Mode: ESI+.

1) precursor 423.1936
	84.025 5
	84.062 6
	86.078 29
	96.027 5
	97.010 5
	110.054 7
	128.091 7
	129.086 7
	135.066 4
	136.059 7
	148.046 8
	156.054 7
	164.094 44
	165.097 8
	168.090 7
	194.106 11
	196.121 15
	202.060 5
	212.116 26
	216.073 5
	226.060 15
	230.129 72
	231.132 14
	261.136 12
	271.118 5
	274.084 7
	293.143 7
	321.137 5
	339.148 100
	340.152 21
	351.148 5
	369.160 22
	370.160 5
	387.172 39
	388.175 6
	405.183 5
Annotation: Losses from the precursor: 2 H2O to 387.172, 3 H2O to 369.160. No confident formula. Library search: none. Eluted at 0.9 min.

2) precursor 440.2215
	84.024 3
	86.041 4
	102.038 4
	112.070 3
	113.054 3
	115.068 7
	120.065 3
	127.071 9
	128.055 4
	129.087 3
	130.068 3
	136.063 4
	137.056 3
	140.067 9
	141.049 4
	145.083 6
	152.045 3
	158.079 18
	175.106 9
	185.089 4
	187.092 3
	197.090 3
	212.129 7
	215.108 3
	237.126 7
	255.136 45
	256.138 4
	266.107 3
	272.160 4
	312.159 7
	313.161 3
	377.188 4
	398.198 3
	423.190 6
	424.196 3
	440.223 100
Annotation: Small ions: 152.045 C6H6N3O2+, 120.065 C4H10NO3+. No confident formula. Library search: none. Eluted at 1.0 min.

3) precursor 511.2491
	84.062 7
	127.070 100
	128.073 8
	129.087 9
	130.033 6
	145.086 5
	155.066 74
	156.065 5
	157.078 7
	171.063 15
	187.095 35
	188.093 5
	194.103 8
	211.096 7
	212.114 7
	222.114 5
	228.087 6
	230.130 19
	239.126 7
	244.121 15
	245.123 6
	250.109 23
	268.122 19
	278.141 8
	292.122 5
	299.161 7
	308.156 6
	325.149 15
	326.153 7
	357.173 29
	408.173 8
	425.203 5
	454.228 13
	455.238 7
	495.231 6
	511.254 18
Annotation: Tentative composition C22H35N6O8+. A better scan would help confirm this. Eluted at 1.1 min.
Peaks: 145.086 = C7H13O3+; 155.066 = C3H11N2O5+; 156.065 = C7H10NO3+; 211.096 = C11H15O4+; 230.130 = C15H18O2+•; 239.126 = C9H15N6O2+; 244.121 = C14H16N2O2+•; 250.109 = C14H12N5+; 268.122 = C16H16N2O2+•; 278.141 = C16H16N5+; 308.156 = C10H22N5O6+; 357.173 = C10H25N6O8+ (loss of C12H10); 425.203 = C19H29N4O7+ (loss of C3H6N2O); 454.228 = C20H32N5O7+ (loss of C2H3NO); 511.254 = precursor
Candidates for C22H34N6O8 [M+H]+, with the chance of each: CC(NC(=O)C1CCCN1C(=O)CNC(=O)C1CC(O)CN1C(=O)C1CCCN1C(=O)CN)C(=O)O (0.19); not listed (0.81)

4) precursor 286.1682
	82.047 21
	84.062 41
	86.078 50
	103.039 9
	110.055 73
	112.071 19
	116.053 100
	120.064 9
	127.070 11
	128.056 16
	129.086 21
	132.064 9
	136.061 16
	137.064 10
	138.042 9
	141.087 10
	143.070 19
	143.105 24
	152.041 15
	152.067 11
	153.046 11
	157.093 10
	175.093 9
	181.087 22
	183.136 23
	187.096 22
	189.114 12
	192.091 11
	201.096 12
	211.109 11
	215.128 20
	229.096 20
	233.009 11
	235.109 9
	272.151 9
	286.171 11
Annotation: No confident formula. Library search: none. Eluted at 1.1 min.

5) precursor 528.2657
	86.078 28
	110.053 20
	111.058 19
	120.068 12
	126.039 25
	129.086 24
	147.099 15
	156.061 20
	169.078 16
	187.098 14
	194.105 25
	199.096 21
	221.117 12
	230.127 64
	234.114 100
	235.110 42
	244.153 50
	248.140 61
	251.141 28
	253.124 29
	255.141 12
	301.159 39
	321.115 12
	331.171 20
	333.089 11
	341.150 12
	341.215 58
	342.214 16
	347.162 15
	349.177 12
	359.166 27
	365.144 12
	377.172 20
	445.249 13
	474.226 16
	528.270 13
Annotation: C23H38N5O9+; most likely C23H37N5O9 as [M+H]+. No structure assigned. A better scan would help confirm this. Eluted at 1.1 min.
Peaks: 120.068 = C7H8N2+•; 187.098 = C10H11N4+; 199.096 = C10H15O4+; 221.117 = C13H17O3+; 234.114 = C16H14N2+•; 235.110 = C15H13N3+•; 244.153 = C12H22NO4+; 248.140 = C13H18N3O2+; 251.141 = C16H17N3+•; 253.124 = C17H17O2+; 321.115 = C11H19N3O8+•; 331.171 = C11H27N2O9+ (loss of C12H11N3); 349.177 = C18H25N2O5+ (loss of C5H13N3O4); 377.172 = C19H25N2O6+ (loss of C4H13N3O3); 528.270 = precursor
Candidates for C23H37N5O9 [M+H]+, with the chance of each: CC(C)CC(NCC(=O)C(O)C(O)C(O)CO)C(=O)NC(Cc1cnc[nH]1)C(=O)N1CCCC1C(=O)O (in silico) (0.12); not listed (0.88)

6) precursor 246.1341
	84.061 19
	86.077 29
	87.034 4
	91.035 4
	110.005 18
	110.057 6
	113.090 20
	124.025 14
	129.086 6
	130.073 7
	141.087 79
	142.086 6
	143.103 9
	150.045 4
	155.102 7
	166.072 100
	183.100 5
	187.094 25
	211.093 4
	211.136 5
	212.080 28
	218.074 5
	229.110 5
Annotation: Tentative composition C11H20NO5+. A better scan would help confirm this. Much of the strong signal is not assigned to this ion. Eluted at 1.1 min.

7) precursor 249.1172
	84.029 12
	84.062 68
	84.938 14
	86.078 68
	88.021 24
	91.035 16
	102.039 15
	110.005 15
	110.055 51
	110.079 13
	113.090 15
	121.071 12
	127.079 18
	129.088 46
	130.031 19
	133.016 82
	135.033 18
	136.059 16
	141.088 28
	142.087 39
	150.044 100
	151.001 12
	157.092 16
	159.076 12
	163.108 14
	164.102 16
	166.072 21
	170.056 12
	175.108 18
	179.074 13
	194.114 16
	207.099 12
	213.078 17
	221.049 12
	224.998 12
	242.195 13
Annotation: Small ions: 159.076 C6H11N2O3+. No confident formula. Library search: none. Eluted at 1.2 min.

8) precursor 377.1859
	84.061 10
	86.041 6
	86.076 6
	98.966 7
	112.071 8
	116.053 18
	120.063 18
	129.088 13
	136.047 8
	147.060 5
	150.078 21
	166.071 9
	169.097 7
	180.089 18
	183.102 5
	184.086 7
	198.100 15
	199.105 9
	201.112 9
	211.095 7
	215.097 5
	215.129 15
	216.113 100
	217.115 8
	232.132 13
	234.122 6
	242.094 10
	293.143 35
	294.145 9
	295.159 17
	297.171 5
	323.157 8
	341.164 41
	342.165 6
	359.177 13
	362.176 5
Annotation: Losses from the precursor: 2 H2O to 341.164. Tentative formulas, best first: C15H29N4O5S+ (score 0.20, explains 88%). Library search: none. Eluted at 1.2 min.

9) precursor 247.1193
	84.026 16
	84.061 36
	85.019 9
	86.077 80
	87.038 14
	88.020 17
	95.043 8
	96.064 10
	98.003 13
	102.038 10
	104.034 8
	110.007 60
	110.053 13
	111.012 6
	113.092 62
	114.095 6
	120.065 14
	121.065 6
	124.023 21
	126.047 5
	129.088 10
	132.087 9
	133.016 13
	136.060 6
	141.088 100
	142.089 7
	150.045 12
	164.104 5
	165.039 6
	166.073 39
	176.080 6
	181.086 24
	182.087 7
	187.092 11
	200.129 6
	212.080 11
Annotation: No confident formula. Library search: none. Eluted at 1.2 min.

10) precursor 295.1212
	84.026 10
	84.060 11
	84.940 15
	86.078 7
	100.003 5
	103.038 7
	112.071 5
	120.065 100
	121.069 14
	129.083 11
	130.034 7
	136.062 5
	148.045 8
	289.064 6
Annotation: Small ions: 103.038 C4H7O3+. No confident formula. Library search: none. Eluted at 1.2 min.

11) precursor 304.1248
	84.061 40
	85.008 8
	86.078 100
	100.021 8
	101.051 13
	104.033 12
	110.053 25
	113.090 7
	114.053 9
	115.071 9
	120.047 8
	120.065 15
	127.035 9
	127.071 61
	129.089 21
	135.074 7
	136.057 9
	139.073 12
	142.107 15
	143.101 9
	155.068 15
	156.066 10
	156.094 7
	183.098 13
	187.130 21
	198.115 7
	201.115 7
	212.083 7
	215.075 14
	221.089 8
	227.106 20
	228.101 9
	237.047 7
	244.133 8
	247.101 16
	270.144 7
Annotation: Small ions: 120.065 C4H10NO3+. No confident formula. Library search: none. Eluted at 1.2 min.

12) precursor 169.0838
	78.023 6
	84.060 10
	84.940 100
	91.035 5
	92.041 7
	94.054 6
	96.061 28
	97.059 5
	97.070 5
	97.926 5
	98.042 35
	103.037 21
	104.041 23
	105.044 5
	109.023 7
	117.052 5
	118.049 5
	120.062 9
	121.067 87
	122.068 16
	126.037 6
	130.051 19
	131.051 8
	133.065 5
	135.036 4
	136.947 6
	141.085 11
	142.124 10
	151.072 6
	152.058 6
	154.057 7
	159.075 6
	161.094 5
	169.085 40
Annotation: No confident formula. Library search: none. Eluted at 1.3 min.

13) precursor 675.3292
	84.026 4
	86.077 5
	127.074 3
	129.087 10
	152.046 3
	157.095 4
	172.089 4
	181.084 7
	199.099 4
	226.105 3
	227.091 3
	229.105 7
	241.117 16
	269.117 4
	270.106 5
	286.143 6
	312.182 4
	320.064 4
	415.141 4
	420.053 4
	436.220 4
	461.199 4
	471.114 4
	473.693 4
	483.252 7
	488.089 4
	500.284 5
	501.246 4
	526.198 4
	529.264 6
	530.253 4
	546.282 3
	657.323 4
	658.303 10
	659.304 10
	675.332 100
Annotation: C27H47N8O12+; most likely C27H46N8O12 as [M+H]+. No structure assigned. A better scan would help confirm this. Eluted at 1.3 min.
Peaks: 152.046 = C6H6N3O2+; 172.089 = C12H12O+•; 181.084 = C6H9N6O+; 199.099 = C13H13NO+•; 227.091 = C11H15O5+; 229.105 = C7H13N6O3+; 269.117 = C17H17O3+; 415.141 = C11H23N6O11+; 461.199 = C17H29N6O9+; 471.114 = C18H21N3O12+•; 526.198 = C16H30N8O12+•; 657.323 = C27H45N8O11+ (loss of H2O); 658.303 = C27H44N7O12+ (loss of NH3); 675.332 = precursor
Candidates for C27H46N8O12 [M+H]+, with the chance of each: CC(C)CC(NC(=O)C(CCC(=O)O)NC(=O)C(N)CCCN=C(N)N)C(=O)NC(CCC(=O)O)C(=O)NC(CCC(=O)O)C(=O)O (0.12); CCC(C)C(NC(=O)C(CCC(=O)O)NC(=O)C(N)CCCNC(=N)N)C(=O)NC(CCC(=O)O)C(=O)NC(CCC(=O)O)C(=O)O (in silico) (0.03); not listed (0.85)

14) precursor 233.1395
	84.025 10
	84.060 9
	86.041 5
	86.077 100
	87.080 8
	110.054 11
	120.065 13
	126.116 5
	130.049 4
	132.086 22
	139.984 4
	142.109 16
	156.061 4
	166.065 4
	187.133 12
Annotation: Tentative composition C12H17N4O+. This ion alone may not settle the call. Much of the strong signal is not assigned to this ion. Eluted at 1.3 min.

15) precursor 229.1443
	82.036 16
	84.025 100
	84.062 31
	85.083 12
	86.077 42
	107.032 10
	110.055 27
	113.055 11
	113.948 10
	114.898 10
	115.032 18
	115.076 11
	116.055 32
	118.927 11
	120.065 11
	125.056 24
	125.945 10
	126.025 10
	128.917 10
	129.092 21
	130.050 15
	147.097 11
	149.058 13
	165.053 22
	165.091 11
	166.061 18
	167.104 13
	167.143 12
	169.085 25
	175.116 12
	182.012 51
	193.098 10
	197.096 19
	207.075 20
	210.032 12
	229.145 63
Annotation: Small ions: 129.092 C7H13O2+, 115.076 C6H11O2+. No confident formula. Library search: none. Eluted at 1.3 min.

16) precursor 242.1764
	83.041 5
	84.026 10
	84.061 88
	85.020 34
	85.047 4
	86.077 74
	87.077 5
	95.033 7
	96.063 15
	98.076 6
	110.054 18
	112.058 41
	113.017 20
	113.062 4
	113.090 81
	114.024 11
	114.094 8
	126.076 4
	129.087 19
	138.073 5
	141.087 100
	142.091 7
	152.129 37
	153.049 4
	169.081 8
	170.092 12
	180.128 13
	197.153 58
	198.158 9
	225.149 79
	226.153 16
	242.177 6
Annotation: Tentative composition C13H24NO3+. Much of the strong signal is not assigned to this ion. Eluted at 1.3 min.

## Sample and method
Acquired on: maXis
Sample: medium: reinforced clostridial medium with bile salts; strain: Lactobacillus gasseri EX336960VC16; extract: methanol; time: 72 h anaerobic incubation; run type: medium control; method: polar C18 reverse phase, positive ESI, maXis Q-ToF
Title: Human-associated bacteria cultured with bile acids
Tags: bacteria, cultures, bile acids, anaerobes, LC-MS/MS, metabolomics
